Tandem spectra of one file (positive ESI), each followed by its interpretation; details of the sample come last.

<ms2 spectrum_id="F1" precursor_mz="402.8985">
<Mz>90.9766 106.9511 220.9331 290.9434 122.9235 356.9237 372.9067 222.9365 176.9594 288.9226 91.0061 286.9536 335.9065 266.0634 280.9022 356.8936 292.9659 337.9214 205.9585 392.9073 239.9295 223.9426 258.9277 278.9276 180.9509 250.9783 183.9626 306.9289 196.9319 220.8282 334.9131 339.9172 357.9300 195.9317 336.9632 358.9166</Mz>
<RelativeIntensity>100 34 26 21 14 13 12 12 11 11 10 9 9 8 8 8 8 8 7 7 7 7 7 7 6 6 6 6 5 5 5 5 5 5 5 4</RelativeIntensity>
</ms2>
Likely inorganic or metal-containing ion. Confidence 0.65. Retention time: 1.1 min.

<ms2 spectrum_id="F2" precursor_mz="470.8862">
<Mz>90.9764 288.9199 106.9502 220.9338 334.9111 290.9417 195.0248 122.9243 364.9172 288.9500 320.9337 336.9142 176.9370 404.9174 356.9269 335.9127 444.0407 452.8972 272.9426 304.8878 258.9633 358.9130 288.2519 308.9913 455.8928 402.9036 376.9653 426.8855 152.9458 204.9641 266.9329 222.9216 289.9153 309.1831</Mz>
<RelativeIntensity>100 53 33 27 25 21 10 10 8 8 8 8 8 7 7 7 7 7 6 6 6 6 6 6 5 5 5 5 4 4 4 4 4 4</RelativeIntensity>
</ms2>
Likely inorganic or metal-containing ion. Confidence 0.65. Retention time: 1.2 min.

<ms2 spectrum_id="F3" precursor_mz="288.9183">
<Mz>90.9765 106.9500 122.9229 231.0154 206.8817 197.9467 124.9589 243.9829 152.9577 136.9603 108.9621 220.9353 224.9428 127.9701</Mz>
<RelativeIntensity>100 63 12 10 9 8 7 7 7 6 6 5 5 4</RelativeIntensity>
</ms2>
Likely inorganic or metal-containing ion. Confidence 0.80. Retention time: 1.2 min.

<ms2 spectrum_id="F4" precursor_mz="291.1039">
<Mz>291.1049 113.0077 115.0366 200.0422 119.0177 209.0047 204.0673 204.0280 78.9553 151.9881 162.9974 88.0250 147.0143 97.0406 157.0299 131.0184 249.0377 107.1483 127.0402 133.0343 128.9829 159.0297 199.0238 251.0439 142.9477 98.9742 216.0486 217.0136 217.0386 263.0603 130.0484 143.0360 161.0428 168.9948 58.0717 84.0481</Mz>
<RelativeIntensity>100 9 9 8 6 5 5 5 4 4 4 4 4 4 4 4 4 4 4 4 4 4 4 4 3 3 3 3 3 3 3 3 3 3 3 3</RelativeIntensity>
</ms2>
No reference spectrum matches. Formula: undetermined. Neutral losses: C3H9NO2 to 200.0422, C8H13NO5 to 88.0250. Retention time: 1.4 min.

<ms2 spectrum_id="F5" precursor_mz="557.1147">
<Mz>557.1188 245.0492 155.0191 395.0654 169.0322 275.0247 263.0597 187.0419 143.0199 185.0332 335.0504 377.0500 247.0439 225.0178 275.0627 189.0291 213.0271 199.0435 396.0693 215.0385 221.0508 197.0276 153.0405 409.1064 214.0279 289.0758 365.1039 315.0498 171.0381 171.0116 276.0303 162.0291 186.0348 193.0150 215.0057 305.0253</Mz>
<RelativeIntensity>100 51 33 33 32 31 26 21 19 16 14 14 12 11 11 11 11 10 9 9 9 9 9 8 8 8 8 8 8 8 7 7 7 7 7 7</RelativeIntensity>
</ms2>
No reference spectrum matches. Formula candidates: C24H21N4O12+ (score 0.11, explains 100%). Neutral losses: C6H10O5 to 395.0654. Retention time: 1.4 min.

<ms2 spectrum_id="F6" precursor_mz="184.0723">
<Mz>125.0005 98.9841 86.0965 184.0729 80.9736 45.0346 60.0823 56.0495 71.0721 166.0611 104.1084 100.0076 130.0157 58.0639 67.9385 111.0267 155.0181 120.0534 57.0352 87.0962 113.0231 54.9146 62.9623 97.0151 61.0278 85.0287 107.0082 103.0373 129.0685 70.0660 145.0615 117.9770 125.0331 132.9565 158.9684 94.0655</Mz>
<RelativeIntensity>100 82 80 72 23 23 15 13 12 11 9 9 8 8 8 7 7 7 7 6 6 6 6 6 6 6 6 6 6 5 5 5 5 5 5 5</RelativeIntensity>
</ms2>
The ion is C5H15NO4P+. Confidence 0.99. Retention time: 1.5 min.
Peaks:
- m/z 184.0729 C5H15NO4P+ precursor
- m/z 98.9841 H4O4P+ (C5H11N lost)
- m/z 86.0965 C5H12N+ (H3PO4 lost)
- m/z 80.9736 H2O3P+
- m/z 56.0495 C3H6N+

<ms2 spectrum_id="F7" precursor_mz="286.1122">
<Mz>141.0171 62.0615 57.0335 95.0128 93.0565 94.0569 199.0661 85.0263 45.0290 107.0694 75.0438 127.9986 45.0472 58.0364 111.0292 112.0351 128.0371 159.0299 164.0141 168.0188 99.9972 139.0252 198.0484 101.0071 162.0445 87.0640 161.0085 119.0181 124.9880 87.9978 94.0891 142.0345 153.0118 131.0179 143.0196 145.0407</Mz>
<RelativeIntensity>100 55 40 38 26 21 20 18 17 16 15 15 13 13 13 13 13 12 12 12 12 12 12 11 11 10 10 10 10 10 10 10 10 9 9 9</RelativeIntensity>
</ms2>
Tentative composition C9H20NO9+. A better scan would help confirm this. Retention time: 1.5 min.

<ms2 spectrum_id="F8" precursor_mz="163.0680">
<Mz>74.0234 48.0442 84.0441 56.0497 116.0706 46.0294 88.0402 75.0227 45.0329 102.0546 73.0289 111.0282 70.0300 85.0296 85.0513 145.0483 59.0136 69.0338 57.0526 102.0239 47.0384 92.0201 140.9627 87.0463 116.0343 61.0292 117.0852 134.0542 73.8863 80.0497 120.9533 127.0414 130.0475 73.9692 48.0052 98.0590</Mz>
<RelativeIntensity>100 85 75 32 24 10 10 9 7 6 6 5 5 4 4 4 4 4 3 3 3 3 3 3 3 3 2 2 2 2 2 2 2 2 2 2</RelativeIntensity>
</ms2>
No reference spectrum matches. Formula: undetermined. By mass alone: 116.0706 C5H10NO2+. Retention time: 1.6 min.

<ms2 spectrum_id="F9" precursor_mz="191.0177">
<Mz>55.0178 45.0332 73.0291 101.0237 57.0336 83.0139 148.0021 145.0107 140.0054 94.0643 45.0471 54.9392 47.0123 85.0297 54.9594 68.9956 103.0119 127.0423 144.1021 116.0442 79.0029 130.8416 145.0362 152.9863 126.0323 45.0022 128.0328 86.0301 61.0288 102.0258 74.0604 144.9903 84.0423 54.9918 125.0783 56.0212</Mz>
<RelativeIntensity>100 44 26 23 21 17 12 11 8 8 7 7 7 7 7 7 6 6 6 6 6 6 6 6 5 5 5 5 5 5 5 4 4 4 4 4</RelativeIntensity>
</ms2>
Ion C6H7O7+, likely [M+H]+ of C6H6O7; structure open. Confidence 0.79. Retention time: 1.8 min.
Candidates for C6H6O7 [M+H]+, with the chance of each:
- Hydroxycitric acid lactone, O=C1CC(O)(C(=O)O)C(C(=O)O)O1, p=0.18
- 2-(5,6-dioxo-1,4-dioxan-2-yl)-2-hydroxyacetic acid, O=C1OCC(C(O)C(=O)O)OC1=O, p=0.07
- other, p=0.75
Peaks:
- m/z 101.0237 C4H5O3+ (C2H2O4 lost)
- m/z 79.0029 CH3O4+
- m/z 73.0291 C3H5O2+
- m/z 61.0288 C2H5O2+
- m/z 57.0336 C3H5O+
- m/z 55.0178 C3H3O+
- m/z 47.0123 CH3O2+
- m/z 45.0332 C2H5O+

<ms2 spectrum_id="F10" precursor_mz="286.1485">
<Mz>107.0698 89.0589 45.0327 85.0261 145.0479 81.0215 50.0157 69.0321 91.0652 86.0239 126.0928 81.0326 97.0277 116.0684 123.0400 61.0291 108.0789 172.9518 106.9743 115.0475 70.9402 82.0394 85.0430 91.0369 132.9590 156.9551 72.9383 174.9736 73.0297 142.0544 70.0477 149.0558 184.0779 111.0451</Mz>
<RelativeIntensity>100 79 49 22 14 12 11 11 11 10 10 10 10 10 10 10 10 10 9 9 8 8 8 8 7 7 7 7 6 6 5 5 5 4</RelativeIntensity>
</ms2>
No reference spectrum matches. Formula candidates: C10H24NO8+ (score 0.46, explains 55%). By mass alone: 107.0698 C4H11O3+, 89.0589 C4H9O2+, 86.0239 C3H4NO2+, 82.0394 C3H4N3+, 61.0291 C2H5O2+, 45.0327 C2H5O+. Often a marker: 89.0589 (polyethylene glycol unit); isomers are possible. Retention time: 2.2 min.

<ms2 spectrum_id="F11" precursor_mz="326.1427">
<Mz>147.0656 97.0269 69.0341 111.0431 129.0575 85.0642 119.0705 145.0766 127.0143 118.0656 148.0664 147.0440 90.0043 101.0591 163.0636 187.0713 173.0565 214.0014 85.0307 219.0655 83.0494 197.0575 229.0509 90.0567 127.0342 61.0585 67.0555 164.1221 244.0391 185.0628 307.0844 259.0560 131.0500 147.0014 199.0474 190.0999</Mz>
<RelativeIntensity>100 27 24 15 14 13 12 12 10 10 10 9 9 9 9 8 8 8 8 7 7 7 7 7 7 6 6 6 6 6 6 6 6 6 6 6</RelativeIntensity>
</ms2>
Tentative composition C12H24NO9+. Confidence 0.60. Retention time: 2.3 min.
Peaks:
- m/z 147.0656 C6H11O4+
- m/z 147.0440 C9H7O2+
- m/z 119.0705 C5H11O3+
- m/z 111.0431 C6H7O2+
- m/z 101.0591 C5H9O2+
- m/z 85.0642 C5H9O+
- m/z 83.0494 C5H7O+
- m/z 69.0341 C4H5O+

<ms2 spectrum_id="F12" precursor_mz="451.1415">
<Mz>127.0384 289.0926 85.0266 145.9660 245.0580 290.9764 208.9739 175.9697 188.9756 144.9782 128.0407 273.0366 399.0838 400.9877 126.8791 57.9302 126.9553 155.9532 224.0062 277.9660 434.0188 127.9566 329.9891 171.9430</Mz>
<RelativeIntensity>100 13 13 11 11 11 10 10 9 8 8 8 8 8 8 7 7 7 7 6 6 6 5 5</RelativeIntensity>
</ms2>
Tentative composition C18H27O13+. A better scan would help confirm this. Confidence 0.72. Retention time: 2.9 min.
Candidates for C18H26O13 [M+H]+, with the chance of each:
- Cc1occc(=O)c1OC1OC(CO)C(OC2OC(CO)C(O)C(O)C2O)C(O)C1O, p=0.27
- Cc1occc(=O)c1OC1OC(CO)C(O)C(OCC2OC(O)C(O)C(O)C2O)C1O, p=0.04
- other, p=0.69
Peaks:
- m/z 289.0926 C12H17O8+
- m/z 245.0580 C17H9O2+
- m/z 127.0384 C6H7O3+

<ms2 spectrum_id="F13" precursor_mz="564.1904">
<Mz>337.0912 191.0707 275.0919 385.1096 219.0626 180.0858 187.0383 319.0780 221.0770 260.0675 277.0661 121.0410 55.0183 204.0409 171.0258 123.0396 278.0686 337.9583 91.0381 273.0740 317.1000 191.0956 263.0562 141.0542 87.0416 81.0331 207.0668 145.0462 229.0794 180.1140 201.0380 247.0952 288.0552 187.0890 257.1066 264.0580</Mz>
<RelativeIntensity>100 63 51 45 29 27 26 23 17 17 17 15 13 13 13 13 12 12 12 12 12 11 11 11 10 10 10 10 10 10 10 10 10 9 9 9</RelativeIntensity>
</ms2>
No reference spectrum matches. Formula: undetermined. By mass alone: 91.0381 C3H7O3+, 55.0183 C3H3O+. Retention time: 3.1 min.

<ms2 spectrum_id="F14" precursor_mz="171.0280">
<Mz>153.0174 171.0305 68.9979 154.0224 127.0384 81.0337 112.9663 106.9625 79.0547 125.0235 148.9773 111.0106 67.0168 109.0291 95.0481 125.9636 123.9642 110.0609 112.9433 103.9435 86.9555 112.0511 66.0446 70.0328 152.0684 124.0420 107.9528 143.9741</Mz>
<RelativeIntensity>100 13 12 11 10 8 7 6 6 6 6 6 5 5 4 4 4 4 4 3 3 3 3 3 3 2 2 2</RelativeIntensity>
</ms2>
Ion C7H7O5+, likely [M+H]+ of C7H6O5; structure open. A better scan would help confirm this. Confidence 0.86. Retention time: 3.1 min.
Candidates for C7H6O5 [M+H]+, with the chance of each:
- Phloroglucinol carboxylic acid, O=C(O)c1c(O)cc(O)cc1O, p=0.25
- 3,4-dihydroxy-5-oxocyclohexa-1,3-diene-1-carboxylic acid, O=C(O)C1=CC(O)=C(O)C(=O)C1, p=0.08
- 5-hydroxy-2-methyl-4-oxopyran-3-carboxylic acid, Cc1occ(O)c(=O)c1C(=O)O, p=0.06
- other, p=0.61
Peaks:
- m/z 153.0174 C7H5O4+ (H2O lost)
- m/z 127.0384 C6H7O3+ (CO2 lost)
- m/z 125.0235 C6H5O3+ (CH2O2 lost)
- m/z 109.0291 C6H5O2+ (CH2O3 lost)
- m/z 81.0337 C5H5O+ (C2H2O4 lost)
- m/z 68.9979 C3HO2+
- m/z 67.0168 C4H3O+

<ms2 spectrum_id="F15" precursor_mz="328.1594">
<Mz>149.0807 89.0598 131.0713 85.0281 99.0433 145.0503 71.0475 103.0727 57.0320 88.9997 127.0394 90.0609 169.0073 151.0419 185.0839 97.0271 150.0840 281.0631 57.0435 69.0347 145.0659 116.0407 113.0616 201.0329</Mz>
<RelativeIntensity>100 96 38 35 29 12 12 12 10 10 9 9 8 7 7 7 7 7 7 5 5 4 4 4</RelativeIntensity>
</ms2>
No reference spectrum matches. Formula: undetermined. By mass alone: 127.0394 C6H7O3+, 89.0598 C4H9O2+, 85.0281 C4H5O2+. Often a marker: 89.0598 (polyethylene glycol unit); isomers are possible. Retention time: 3.3 min.

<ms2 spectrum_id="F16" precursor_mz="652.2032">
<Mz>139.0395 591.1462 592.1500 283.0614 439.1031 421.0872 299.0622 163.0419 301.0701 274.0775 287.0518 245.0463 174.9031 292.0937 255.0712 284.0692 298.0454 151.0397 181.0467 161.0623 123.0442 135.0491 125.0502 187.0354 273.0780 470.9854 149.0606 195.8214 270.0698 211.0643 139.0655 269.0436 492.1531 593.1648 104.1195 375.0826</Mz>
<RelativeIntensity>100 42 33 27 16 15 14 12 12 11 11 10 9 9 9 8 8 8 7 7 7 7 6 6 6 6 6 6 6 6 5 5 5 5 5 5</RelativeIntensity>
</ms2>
Tentative composition C33H34NO13+. A better scan would help confirm this. Confidence 0.68. Retention time: 3.4 min.
Peaks:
- m/z 593.1648 C31H29O12+ (C2H5NO lost)
- m/z 591.1462 C31H27O12+ (C2H7NO lost)
- m/z 439.1031 C23H19O9+
- m/z 301.0701 C16H13O6+
- m/z 299.0622 C12H13NO8+•
- m/z 284.0692 C19H10NO2+
- m/z 269.0436 C15H9O5+
- m/z 255.0712 C8H15O9+
- m/z 139.0395 C7H7O3+
- m/z 123.0442 C7H7O2+

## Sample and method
Organism: Nepenthes x ventrata
Mass spectrometer: Bruker Daltonics maXis series
Method: concentrated injection, positive mode
Time: 72 h
Material: leaf blade
Treatment: untreated (no prey)
Extract: polar (methanol buffer)
Project: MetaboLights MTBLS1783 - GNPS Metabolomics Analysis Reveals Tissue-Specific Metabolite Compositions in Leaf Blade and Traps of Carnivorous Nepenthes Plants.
